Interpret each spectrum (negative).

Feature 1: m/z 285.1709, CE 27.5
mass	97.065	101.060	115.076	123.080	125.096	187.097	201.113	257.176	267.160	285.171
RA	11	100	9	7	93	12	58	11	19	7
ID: Precursor loses H2O to 267.160, CO to 257.176.

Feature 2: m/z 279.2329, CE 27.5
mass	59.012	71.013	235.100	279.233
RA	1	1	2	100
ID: C18H31O2-; most likely C18H32O2 as [M-H]-. No structure assigned.

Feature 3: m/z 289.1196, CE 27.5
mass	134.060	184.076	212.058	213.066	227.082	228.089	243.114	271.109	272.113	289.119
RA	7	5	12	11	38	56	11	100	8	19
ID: Precursor loses H2O to 271.109, CH2O2 to 243.114.

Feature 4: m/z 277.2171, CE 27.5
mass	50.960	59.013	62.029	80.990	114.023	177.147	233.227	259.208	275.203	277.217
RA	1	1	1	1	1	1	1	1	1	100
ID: Ion formula C18H29O2-; adduct and structure open.

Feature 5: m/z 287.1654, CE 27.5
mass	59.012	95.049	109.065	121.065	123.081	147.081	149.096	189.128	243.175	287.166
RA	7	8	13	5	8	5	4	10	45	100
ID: Precursor loses CO2 to 243.175. Candidate ion formulas, none certain: C18H23O3-, score 0.70. Top candidate: [M-H]- of C18H24O3. Under C18H23O3-: peaks explained: 243.175 C17H23O-, 189.128 C13H17O-, 147.081 C10H11O-.

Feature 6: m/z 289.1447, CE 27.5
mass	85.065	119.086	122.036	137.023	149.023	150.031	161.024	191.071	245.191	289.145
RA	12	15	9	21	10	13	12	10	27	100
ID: C17H21O4-; most likely C17H22O4 as [M-H]-. No structure assigned.

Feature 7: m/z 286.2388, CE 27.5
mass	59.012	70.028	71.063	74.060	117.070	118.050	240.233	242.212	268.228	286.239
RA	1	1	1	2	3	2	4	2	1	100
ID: Precursor loses H2O to 268.228.

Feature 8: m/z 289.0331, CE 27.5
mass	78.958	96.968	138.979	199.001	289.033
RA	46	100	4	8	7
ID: Best ion formula, uncertain: C7H14O10P-. The call may need more than this one scan.

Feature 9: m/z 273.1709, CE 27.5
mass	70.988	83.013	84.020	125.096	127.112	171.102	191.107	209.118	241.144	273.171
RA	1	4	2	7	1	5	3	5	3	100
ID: Precursor loses CH4O to 241.144.

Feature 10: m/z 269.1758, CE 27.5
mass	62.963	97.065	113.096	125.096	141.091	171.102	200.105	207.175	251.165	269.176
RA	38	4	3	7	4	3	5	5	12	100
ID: Ion formula C15H25O4-; adduct and structure open.

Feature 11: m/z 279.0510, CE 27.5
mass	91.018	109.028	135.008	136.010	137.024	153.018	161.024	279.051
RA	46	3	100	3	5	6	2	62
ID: Best ion formula, uncertain: C13H11O7-.

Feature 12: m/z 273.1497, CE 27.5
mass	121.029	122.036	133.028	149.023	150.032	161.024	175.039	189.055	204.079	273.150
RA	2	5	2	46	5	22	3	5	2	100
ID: C17H21O3-; most likely C17H22O3 as [M-H]-. No structure assigned.

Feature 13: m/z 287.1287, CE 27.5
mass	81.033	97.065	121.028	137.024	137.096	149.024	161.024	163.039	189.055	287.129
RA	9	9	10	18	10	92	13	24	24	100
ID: C17H19O4-; most likely C17H20O4 as [M-H]-. No structure assigned.

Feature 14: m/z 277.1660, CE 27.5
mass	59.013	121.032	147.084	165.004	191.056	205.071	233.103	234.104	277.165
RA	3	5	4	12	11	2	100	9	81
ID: Candidate ion formulas, none certain: C13H25O6-, score 0.90. Top candidate: [M-H]- of C13H26O6. Under C13H25O6-: peaks explained: 233.103 C10H17O6-, 191.056 C7H11O6-.

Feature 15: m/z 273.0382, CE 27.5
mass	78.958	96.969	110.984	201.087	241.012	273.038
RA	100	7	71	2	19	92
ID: C7H14O9P-; most likely C7H15O9P as [M-H]-. No structure assigned.

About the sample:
Organism listed for the study: Morus alba
MS platform: Q Exactive
Data set: Reference metabolome of Morus alba, several tissues, redundant spectra removed
